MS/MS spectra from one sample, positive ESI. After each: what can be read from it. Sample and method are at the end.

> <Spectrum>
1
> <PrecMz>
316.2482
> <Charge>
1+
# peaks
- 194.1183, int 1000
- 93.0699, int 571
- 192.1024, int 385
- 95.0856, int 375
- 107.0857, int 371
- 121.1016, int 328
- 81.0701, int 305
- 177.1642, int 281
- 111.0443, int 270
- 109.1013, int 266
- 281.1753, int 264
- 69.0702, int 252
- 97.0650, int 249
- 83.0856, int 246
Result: Best ion formula, uncertain: C17H34NO4+. Eluted at 254 s.
Peaks: 69.0702: C5H9+; 81.0701: C6H9+; 83.0856: C6H11+; 93.0699: C7H9+; 95.0856: C7H11+; 97.0650: C6H9O+; 107.0857: C8H11+; 109.1013: C8H13+; 111.0443: C6H7O2+; 121.1016: C9H13+ (C8H21NO4 lost)

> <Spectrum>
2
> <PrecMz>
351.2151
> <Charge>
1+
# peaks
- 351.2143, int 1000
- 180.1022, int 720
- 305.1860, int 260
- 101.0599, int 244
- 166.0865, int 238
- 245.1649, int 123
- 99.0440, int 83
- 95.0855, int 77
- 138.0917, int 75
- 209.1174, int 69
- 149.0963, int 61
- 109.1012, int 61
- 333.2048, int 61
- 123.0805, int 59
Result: Best ion formula, uncertain: C18H32NaO5+. Another ion of the same compound would help confirm this. Some main peaks are unassigned, so the spectrum may be mixed. Eluted at 225 s.

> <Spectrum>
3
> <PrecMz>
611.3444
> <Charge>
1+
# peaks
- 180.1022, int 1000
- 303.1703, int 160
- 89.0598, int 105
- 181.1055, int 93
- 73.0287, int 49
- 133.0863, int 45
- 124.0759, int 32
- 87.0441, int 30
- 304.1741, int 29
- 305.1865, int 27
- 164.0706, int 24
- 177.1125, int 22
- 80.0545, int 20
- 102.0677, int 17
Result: Best ion formula, uncertain: C33H47N4O7+. Eluted at 225 s.
Peaks: 73.0287: C3H5O2+; 180.1022: C10H14NO2+; 303.1703: C17H23N2O3+

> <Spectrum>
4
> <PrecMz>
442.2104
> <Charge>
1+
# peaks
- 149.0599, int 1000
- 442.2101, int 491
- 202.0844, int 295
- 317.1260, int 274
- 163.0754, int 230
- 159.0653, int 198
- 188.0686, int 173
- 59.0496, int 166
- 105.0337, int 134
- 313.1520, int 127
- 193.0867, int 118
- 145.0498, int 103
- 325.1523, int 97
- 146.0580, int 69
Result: Best ion formula, uncertain: C25H29N3NaO3+. Eluted at 253 s.
Peaks: 59.0496: C3H7O+; 105.0337: C7H5O+; 145.0498: C7H8NNaO+•; 146.0580: C7H9NNaO+; 149.0599: C9H9O2+; 159.0653: C8H10NNaO+•; 163.0754: C10H11O2+; 188.0686: C9H11NNaO2+; 193.0867: C11H13O3+; 202.0844: C10H13NNaO2+; 313.1520: C16H22N2NaO3+ (C9H7N lost); 317.1260: C18H18N2NaO2+ (C7H11NO lost); 325.1523: C17H22N2NaO3+ (C8H7N lost); 442.2101: precursor

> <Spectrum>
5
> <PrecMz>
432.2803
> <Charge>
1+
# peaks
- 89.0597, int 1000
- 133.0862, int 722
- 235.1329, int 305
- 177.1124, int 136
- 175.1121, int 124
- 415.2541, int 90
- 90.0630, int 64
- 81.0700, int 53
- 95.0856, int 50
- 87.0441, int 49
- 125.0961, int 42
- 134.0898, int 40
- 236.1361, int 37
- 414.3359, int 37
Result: [M+NH4]+ of C18H38O10, probably Nonaethylene glycol, OCCOCCOCCOCCOCCOCCOCCOCCOCCO. Eluted at 241 s.
Ranked candidates for C18H38O10 [M+NH4]+: 0.83 Nonaethylene glycol, OCCOCCOCCOCCOCCOCCOCCOCCOCCO; 0.17 none of these
Peaks: 81.0700: C6H9+; 87.0441: C4H7O2+; 89.0597: C4H9O2+; 95.0856: C7H11+; 125.0961: C8H13O+; 133.0862: C6H13O3+; 175.1121: C12H15O+; 177.1124: C8H17O4+; 235.1329: C14H19O3+ (C4H23NO7 lost); 415.2541: C18H39O10+ (NH3 lost)

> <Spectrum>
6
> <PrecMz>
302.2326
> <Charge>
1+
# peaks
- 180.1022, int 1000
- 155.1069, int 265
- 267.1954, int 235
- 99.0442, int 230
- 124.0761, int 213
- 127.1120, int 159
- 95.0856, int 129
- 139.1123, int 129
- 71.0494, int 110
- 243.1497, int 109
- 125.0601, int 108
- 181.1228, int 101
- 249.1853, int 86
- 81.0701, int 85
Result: Best ion formula, uncertain: C16H32NO4+. Eluted at 226 s.
Peaks: 71.0494: C4H7O+; 81.0701: C6H9+; 95.0856: C7H11+; 99.0442: C5H7O2+; 125.0601: C7H9O2+ (C9H23NO2 lost); 127.1120: C8H15O+ (C8H17NO3 lost); 139.1123: C9H15O+ (C7H17NO3 lost); 155.1069: C9H15O2+ (C7H17NO2 lost); 249.1853: C16H25O2+ (2 H2O + NH3 lost); 267.1954: C16H27O3+ (H2O + NH3 lost)

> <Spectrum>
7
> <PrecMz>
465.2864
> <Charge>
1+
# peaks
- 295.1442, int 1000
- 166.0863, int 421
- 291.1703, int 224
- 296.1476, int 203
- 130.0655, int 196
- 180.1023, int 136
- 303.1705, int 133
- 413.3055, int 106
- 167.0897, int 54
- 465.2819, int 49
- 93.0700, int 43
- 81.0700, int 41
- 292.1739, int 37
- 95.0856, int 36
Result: Best ion formula, uncertain: C26H41O7+. This scan alone may not settle the call. Some main peaks are unassigned, so the spectrum may be mixed. Eluted at 252 s.

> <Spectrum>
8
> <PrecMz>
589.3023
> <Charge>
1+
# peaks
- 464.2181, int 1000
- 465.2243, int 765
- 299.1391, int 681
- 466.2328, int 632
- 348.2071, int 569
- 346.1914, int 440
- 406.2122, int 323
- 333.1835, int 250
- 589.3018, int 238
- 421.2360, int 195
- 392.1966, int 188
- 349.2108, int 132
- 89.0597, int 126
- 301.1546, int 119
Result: Likely formula C33H40N4O6 ([M+H]+, ion C33H41N4O6+). Class: Tetrapyrroles and derivatives. Eluted at 227 s.
Ranked candidates for C33H40N4O6 [M+H]+: 0.13 CC=C1C(=CC2=NC(=Cc3[nH]c(CC4NC(=O)C(CC)=C4C)c(C)c3CCC(=O)O)C(CCC(=O)O)=C2C)NC(=O)C1C (in silico); 0.87 none of these
Peaks: 299.1391: C17H19N2O3+; 301.1546: C17H21N2O3+; 333.1835: C21H23N3O+•; 346.1914: C22H24N3O+; 348.2071: C22H26N3O+; 392.1966: C23H26N3O3+ (C10H15NO3 lost); 406.2122: C24H28N3O3+ (C9H13NO3 lost); 421.2360: C25H31N3O3+•; 464.2181: C26H30N3O5+ (C7H11NO lost); 589.3018: precursor

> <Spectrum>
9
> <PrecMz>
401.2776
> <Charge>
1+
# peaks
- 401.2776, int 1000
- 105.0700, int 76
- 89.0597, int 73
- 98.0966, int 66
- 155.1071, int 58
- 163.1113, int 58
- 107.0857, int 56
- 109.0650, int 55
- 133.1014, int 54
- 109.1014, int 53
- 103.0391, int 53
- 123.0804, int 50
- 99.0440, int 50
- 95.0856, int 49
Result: Likely formula C22H38N2O3 ([M+Na]+, ion C22H38N2NaO3+). Another ion of the same compound would help confirm this. Eluted at 239 s.
Peaks: 95.0856: C7H11+; 98.0966: C6H12N+; 99.0440: C5H7O2+; 103.0391: C4H7O3+; 105.0700: C8H9+; 107.0857: C8H11+; 109.0650: C7H9O+; 109.1014: C8H13+; 123.0804: C8H11O+; 133.1014: C10H13+; 155.1071: C9H15O2+; 163.1113: C11H15O+; 401.2776: precursor

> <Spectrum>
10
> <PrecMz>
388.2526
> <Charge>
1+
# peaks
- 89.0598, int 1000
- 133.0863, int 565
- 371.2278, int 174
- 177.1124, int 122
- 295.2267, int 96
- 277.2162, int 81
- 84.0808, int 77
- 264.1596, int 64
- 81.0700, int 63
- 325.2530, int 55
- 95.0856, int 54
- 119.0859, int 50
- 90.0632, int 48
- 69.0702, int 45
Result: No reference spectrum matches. Candidate ion formulas, none certain: C20H38NO4S+ (72% of fragment height). Small ions: 133.0863 C6H13O3+, 95.0856 C7H11+, 89.0598 C4H9O2+, 84.0808 C5H10N+, 81.0700 C6H9+. Often a marker: 133.0863 (polyethylene glycol unit), 89.0598 (polyethylene glycol unit); isomers are possible. Eluted at 239 s.

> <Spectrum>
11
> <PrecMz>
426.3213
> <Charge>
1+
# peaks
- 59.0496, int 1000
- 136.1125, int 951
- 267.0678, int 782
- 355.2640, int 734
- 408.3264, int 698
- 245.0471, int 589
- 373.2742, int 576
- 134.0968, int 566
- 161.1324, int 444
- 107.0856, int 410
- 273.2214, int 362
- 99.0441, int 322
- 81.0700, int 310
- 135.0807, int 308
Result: Best ion formula, uncertain: C24H44NO5+. Eluted at 231 s.
Ranked candidates for C24H40O5 [M+NH4]+: 0.07 beta-Phocaecholate, CC(CC(O)C(=O)O)C1CCC2C3C(O)CC4CC(O)CCC4(C)C3CCC12C; 0.03 avicholic acid, CC(CCC(=O)O)C1C(O)CC2C3C(O)CC4CC(O)CCC4(C)C3CCC21C; 0.90 none of these
Peaks: 59.0496: C3H7O+; 81.0700: C6H9+; 99.0441: C5H7O2+; 107.0856: C8H11+; 134.0968: C9H12N+; 135.0807: C9H11O+; 136.1125: C9H14N+; 161.1324: C12H17+; 355.2640: C24H35O2+ (H9NO3 lost); 373.2742: C24H37O3+ (2 H2O + NH3 lost)

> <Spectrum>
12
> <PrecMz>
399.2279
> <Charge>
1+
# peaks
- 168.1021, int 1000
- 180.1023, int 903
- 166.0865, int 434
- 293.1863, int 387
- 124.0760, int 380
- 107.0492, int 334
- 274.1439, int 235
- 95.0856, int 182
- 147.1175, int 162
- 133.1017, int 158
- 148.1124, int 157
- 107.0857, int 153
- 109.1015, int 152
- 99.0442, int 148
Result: Best ion formula, uncertain: C23H31N2O4+. Eluted at 229 s.
Peaks: 95.0856: C7H11+; 99.0442: C5H7O2+; 107.0492: C7H7O+; 107.0857: C8H11+; 109.1015: C8H13+; 124.0760: C7H10NO+; 133.1017: C10H13+; 147.1175: C11H15+; 148.1124: C10H14N+; 166.0865: C9H12NO2+; 168.1021: C9H14NO2+; 180.1023: C10H14NO2+; 274.1439: C16H20NO3+ (C7H11NO lost); 293.1863: C16H25N2O3+ (C7H6O lost)

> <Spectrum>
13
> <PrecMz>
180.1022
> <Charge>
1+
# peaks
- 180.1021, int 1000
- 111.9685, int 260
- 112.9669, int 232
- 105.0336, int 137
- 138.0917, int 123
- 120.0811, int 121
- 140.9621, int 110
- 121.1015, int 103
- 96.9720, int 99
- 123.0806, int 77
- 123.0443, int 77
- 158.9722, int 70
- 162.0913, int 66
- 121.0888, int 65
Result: Composition C10H14NO2+; not identified further. This scan alone may not settle the call. Eluted at 228 s.

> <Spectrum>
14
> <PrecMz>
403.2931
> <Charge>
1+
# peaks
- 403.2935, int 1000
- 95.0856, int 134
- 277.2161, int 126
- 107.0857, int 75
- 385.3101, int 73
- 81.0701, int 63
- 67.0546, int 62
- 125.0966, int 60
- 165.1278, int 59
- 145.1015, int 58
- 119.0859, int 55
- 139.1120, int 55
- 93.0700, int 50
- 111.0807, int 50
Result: Best ion formula, uncertain: C22H40N2NaO3+. Another ion of the same compound would help confirm this. Eluted at 251 s.
Peaks: 67.0546: C5H7+; 81.0701: C6H9+; 93.0700: C7H9+; 95.0856: C7H11+; 107.0857: C8H11+; 111.0807: C7H11O+; 119.0859: C9H11+; 125.0966: C8H13O+; 139.1120: C9H15O+; 145.1015: C11H13+; 165.1278: C11H17O+; 277.2161: C18H29O2+ (C4H11N2NaO lost); 403.2935: precursor

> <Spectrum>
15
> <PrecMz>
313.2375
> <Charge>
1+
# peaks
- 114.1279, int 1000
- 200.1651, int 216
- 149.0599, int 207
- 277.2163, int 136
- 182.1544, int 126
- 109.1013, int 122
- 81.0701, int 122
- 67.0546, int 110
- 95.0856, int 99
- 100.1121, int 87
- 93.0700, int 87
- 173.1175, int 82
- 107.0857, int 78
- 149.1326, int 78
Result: Likely formula C18H32O4 ([M+H]+, ion C18H33O4+). Some main peaks are unassigned, so the spectrum may be mixed. Eluted at 232 s.

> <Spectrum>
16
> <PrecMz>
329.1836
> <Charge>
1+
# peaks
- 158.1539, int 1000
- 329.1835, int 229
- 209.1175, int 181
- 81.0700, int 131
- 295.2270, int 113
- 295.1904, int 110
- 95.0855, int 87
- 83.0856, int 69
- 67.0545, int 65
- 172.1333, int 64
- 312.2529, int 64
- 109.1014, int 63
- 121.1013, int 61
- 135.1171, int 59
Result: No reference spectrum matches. Formula: undetermined. Small ions: 172.1333 C9H18NO2+, 158.1539 C9H20NO+, 135.1171 C10H15+, 121.1013 C9H13+, 109.1014 C8H13+, 95.0855 C7H11+, 83.0856 C6H11+, 81.0700 C6H9+, 67.0545 C5H7+. Eluted at 221 s.

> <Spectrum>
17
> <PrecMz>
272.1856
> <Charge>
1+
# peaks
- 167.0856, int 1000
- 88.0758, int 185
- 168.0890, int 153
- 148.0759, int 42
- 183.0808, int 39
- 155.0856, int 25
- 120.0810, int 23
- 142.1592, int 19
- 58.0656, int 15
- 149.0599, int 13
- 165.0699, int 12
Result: Best ion formula, uncertain: C14H26NO4+. Some main peaks are unassigned, so the spectrum may be mixed. Eluted at 215 s.

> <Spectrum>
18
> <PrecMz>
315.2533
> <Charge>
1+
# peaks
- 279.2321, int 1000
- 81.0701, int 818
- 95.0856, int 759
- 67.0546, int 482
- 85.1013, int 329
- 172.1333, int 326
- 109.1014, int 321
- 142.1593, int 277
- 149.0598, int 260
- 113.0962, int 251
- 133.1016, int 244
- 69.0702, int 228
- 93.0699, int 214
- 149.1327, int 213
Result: Likely formula C18H34O4 ([M+H]+, ion C18H35O4+). Eluted at 242 s.
Peaks: 67.0546: C5H7+; 69.0702: C5H9+; 81.0701: C6H9+; 85.1013: C6H13+; 93.0699: C7H9+; 95.0856: C7H11+; 109.1014: C8H13+; 113.0962: C7H13O+; 133.1016: C10H13+ (C8H22O4 lost); 149.1327: C11H17+ (C7H18O4 lost); 279.2321: C18H31O2+ (2 H2O lost)

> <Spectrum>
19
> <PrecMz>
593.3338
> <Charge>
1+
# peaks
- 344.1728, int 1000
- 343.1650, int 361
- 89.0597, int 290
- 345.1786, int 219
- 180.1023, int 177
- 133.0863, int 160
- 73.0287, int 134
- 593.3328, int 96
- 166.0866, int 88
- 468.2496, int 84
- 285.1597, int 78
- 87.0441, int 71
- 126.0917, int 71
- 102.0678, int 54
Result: Likely formula C33H44N4O6 ([M+H]+, ion C33H45N4O6+). Class: Tetrapyrroles and derivatives. Eluted at 217 s.
Ranked candidates for C33H44N4O6 [M+H]+: 0.48 Urobilinogen, CCC1=C(C)C(Cc2[nH]c(Cc3[nH]c(CC4NC(=O)C(C)=C4CC)c(C)c3CCC(=O)O)c(CCC(=O)O)c2C)NC1=O; 0.04 CCC=C(C)C(Cc1[nH]c(C=C2N=C(CC3NC(=O)C(C)=C3CC)C(C)=C2CCC(=O)O)c(CCC(=O)O)c1C)NC=O; 0.48 none of these
Peaks: 73.0287: C3H5O2+; 87.0441: C4H7O2+; 126.0917: C7H12NO+; 166.0866: C9H12NO2+; 180.1023: C10H14NO2+; 285.1597: C17H21N2O2+; 343.1650: C19H23N2O4+; 344.1728: C19H24N2O4+•; 468.2496: C26H34N3O5+ (C7H11NO lost); 593.3328: precursor

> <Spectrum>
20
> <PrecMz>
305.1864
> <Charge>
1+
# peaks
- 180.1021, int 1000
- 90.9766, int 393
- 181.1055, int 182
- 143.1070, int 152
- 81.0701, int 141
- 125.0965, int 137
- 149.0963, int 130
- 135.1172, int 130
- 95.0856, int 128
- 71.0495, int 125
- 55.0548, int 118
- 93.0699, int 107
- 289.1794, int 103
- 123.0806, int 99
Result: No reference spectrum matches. Formula: undetermined. Small ions: 149.0963 C10H13O+, 143.1070 C8H15O2+, 135.1172 C10H15+, 125.0965 C8H13O+, 123.0806 C8H11O+, 95.0856 C7H11+, 93.0699 C7H9+, 81.0701 C6H9+, 71.0495 C4H7O+, 55.0548 C4H7+. Eluted at 256 s.

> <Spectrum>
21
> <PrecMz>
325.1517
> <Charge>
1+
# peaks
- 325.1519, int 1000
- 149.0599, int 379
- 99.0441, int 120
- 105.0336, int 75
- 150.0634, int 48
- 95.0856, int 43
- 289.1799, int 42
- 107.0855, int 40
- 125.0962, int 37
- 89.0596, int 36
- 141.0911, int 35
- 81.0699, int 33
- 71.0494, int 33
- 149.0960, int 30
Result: Best ion formula, uncertain: C17H22N2NaO3+. Another ion of the same compound would help confirm this. Eluted at 240 s.
Peaks: 71.0494: C4H7O+; 81.0699: C6H9+; 95.0856: C7H11+; 99.0441: C5H7O2+; 105.0336: C7H5O+; 107.0855: C8H11+; 125.0962: C8H13O+; 141.0911: C8H13O2+ (C9H9N2NaO lost); 149.0599: C9H9O2+ (C8H13N2NaO lost); 149.0960: C10H13O+ (C7H9N2NaO2 lost); 325.1519: precursor

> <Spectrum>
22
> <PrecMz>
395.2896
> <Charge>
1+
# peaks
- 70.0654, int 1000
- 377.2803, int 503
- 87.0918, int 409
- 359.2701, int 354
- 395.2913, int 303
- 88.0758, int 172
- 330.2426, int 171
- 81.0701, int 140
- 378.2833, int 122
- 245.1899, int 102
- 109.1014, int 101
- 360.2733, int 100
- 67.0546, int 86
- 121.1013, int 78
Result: Likely formula C22H38N2O4 ([M+H]+, ion C22H39N2O4+). Eluted at 234 s.
Peaks: 67.0546: C5H7+; 70.0654: C4H8N+; 81.0701: C6H9+; 87.0918: C4H11N2+; 88.0758: C4H10NO+; 109.1014: C8H13+; 121.1013: C9H13+; 245.1899: C17H25O+ (C5H14N2O3 lost); 330.2426: C21H32NO2+ (CH7NO2 lost); 359.2701: C22H35N2O2+ (2 H2O lost); 377.2803: C22H37N2O3+ (H2O lost); 395.2913: precursor

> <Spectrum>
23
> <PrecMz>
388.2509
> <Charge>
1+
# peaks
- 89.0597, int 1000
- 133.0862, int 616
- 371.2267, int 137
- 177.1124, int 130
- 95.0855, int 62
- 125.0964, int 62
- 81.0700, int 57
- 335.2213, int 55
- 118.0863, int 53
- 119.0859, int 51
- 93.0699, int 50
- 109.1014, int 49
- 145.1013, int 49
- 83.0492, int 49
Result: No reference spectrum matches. Candidate ion formulas, none certain: C20H38NO4S+ (89% of fragment height). Assuming C20H38NO4S+: assigned ions: 371.2267 C20H35O4S+, 145.1013 C11H13+, 125.0964 C8H13O+, 119.0859 C9H11+, 109.1014 C8H13+, 95.0855 C7H11+, 93.0699 C7H9+, 83.0492 C5H7O+, 81.0700 C6H9+. Eluted at 216 s.

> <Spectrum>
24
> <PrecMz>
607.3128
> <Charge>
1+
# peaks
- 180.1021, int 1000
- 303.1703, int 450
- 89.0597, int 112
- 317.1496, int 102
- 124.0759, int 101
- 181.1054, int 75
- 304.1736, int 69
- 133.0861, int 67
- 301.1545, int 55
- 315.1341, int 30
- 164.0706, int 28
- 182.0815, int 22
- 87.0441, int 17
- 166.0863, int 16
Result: Best ion formula, uncertain: C33H43N4O7+. Class: Tetrapyrroles and derivatives. Eluted at 216 s.
Peaks: 124.0759: C7H10NO+; 180.1021: C10H14NO2+; 301.1545: C17H21N2O3+; 303.1703: C17H23N2O3+; 317.1496: C17H21N2O4+

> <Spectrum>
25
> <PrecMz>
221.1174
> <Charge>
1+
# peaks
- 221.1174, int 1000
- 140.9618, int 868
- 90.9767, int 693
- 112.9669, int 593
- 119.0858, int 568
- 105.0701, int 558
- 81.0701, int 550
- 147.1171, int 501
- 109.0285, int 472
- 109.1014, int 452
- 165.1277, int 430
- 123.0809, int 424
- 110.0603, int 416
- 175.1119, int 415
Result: Likely formula C13H16O3 ([M+H]+, ion C13H17O3+). Eluted at 242 s.
Peaks: 81.0701: C6H9+ (C7H8O3 lost); 105.0701: C8H9+ (C5H8O3 lost); 109.0285: C6H5O2+ (C7H12O lost); 109.1014: C8H13+ (C5H4O3 lost); 119.0858: C9H11+ (C4H6O3 lost); 123.0809: C8H11O+ (C5H6O2 lost); 147.1171: C11H15+ (C2H2O3 lost); 165.1277: C11H17O+ (C2O2 lost); 175.1119: C12H15O+ (CH2O2 lost); 221.1174: precursor

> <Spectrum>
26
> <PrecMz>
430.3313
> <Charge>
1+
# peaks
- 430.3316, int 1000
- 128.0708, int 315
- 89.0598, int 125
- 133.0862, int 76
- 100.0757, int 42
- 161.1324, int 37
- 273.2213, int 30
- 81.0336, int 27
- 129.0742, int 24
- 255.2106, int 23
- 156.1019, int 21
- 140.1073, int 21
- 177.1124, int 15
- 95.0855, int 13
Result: Likely formula C27H43NO3 ([M+H]+, ion C27H44NO3+). Eluted at 205 s.
Peaks: 81.0336: C5H5O+; 95.0855: C7H11+; 100.0757: C5H10NO+; 128.0708: C6H10NO2+; 140.1073: C8H14NO+; 156.1019: C8H14NO2+; 161.1324: C12H17+; 255.2106: C19H27+ (C8H17NO3 lost); 273.2213: C19H29O+ (C8H15NO2 lost); 430.3316: precursor

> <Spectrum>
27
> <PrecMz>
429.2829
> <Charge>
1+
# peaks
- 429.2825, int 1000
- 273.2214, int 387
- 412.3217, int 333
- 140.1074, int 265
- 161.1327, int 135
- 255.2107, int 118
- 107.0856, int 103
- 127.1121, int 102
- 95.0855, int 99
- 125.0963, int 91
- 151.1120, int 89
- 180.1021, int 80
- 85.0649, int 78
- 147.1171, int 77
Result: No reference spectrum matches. Formula: undetermined. Small ions: 161.1327 C12H17+, 151.1120 C10H15O+, 147.1171 C11H15+, 140.1074 C8H14NO+, 127.1121 C8H15O+, 125.0963 C8H13O+, 107.0856 C8H11+, 95.0855 C7H11+, 85.0649 C5H9O+. Eluted at 232 s.

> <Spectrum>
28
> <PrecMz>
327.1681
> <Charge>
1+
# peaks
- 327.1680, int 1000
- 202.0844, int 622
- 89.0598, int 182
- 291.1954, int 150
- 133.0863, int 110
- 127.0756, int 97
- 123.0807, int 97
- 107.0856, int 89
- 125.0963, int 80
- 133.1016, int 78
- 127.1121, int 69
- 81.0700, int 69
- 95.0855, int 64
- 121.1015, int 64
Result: Best ion formula, uncertain: C17H24N2NaO3+. Another ion of the same compound would help confirm this. Eluted at 213 s.
Peaks: 81.0700: C6H9+; 95.0855: C7H11+; 107.0856: C8H11+; 121.1015: C9H13+; 123.0807: C8H11O+; 125.0963: C8H13O+; 127.0756: C7H11O2+; 127.1121: C8H15O+; 133.1016: C10H13+ (C7H11N2NaO3 lost); 202.0844: C10H13NNaO2+ (C7H11NO lost); 327.1680: precursor

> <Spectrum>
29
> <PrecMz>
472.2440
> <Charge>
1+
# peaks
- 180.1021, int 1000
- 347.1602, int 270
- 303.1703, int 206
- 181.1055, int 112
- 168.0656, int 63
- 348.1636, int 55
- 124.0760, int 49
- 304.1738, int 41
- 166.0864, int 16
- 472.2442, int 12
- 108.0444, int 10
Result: Likely formula C25H33N3O6 ([M+H]+, ion C25H34N3O6+). This scan alone may not settle the call. Eluted at 204 s.
Peaks: 124.0760: C7H10NO+; 168.0656: C8H10NO3+; 180.1021: C10H14NO2+; 303.1703: C17H23N2O3+ (C8H11NO3 lost); 347.1602: C18H23N2O5+ (C7H11NO lost); 472.2442: precursor

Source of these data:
Organism: Homo sapiens
MS platform: Q Exactive
Study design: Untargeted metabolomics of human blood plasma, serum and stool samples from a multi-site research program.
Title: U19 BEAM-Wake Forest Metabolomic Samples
Tags: Serum, Plasma, Fecal
MassIVE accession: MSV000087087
